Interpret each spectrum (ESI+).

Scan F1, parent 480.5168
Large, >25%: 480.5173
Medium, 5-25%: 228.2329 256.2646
Main product ions: 256.2646 C16H34NO+, 228.2329 C14H30NO+. Ion formula probably C32H66NO+. Estimated probability 0.83. RT = 13.0 min.
Structure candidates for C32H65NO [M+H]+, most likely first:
- 0.21 N-octadecyltetradecanamide, CCCCCCCCCCCCCCCCCCNC(=O)CCCCCCCCCCCCC
- 0.09 N-hexadecylhexadecanamide, CCCCCCCCCCCCCCCCNC(=O)CCCCCCCCCCCCCCC
- 0.70 something else

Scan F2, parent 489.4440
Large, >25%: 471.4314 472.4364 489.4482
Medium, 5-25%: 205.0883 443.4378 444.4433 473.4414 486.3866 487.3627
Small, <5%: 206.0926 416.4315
Neutral losses: CH2O2 to 443.4378. Assigned ions: 471.4314 C31H55N2O+, 443.4378 C30H55N2+. Ion formula probably C31H57N2O2+. Estimated probability 0.71. RT = 11.2 min

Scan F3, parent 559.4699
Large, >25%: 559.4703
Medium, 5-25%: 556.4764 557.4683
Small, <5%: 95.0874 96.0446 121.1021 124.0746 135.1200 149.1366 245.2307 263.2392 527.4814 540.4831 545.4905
Small ions: 121.1021 C9H13+. RT = 11.5 min

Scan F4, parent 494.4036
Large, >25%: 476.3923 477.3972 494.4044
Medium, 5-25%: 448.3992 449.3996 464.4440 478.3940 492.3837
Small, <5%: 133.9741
Neutral losses: CH2O2 to 448.3992. Ranked ion formulas (unconfirmed): C33H52NO2+ (69% of fragment height). Assuming C33H52NO2+: fragment formulas: 476.3923 C33H50NO+, 448.3992 C32H50N+. RT = 11.5 min

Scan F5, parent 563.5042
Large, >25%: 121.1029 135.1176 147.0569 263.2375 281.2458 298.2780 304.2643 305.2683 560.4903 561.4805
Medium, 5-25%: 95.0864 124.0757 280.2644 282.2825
Small ions: 135.1176 C10H15+, 121.1029 C9H13+, 95.0864 C7H11+. RT = 11.4 min

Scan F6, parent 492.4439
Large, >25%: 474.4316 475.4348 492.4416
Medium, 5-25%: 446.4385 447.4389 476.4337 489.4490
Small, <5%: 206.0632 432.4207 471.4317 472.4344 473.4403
Neutral losses: CH2O2 to 446.4385. Assigned ions: 474.4316 C31H56NO2+, 446.4385 C30H56NO+. Likely formula C31H57NO3 ([M+H]+, ion C31H58NO3+). Estimated probability 0.72. RT = 11.3 min

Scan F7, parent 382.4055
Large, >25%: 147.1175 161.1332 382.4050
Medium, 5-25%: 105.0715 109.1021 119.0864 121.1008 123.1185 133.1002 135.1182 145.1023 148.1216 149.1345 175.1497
Ranked ion formulas (unconfirmed): C25H52NO+ (73% of fragment height). Top candidate: [M+H]+ of C25H51NO. Assuming C25H52NO+: main product ions: 149.1345 C11H17+, 135.1182 C10H15+, 109.1021 C8H13+. RT = 11.3 min

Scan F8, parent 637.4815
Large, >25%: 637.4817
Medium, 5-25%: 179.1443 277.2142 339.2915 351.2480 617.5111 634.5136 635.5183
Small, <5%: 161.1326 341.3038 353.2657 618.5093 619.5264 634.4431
Ion formula probably C39H66NaO5+. A better scan would help confirm this. RT = 11.3 min

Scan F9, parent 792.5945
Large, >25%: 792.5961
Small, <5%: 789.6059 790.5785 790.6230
The ion is C46H83NO7P+. A better scan would help confirm this. RT = 11.1 min

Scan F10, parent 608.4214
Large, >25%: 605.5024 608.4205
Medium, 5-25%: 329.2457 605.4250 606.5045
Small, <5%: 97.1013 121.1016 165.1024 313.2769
Ion formula probably C36H60NNaO3P+. Another ion of the same compound would help confirm this. RT = 11.2 min

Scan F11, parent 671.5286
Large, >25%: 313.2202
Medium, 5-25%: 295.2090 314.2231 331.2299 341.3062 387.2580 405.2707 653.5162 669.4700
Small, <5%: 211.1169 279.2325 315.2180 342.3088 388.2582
Peaks explained: 653.5162 C42H69O5+, 387.2580 C24H35O4+, 341.3062 C21H41O3+, 331.2299 C21H31O3+, 313.2202 C21H29O2+, 295.2090 C21H27O+. Ion formula probably C42H71O6+. Estimated probability 0.79. RT = 11.1 min

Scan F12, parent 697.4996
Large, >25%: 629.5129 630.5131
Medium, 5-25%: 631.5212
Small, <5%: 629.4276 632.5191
Reads as inorganic or metal-containing ion. Estimated probability 0.80. RT = 12.3 min

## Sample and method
Source given for the study: food metagenome
MS platform: maXis
Method: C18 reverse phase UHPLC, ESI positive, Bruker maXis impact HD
Extract: ethanol-water (9:1)
Food category: food_source_plant
Material: Sesame_oil
Setting: liquid
Study: GFOP - Food - Beverage - Data set 1
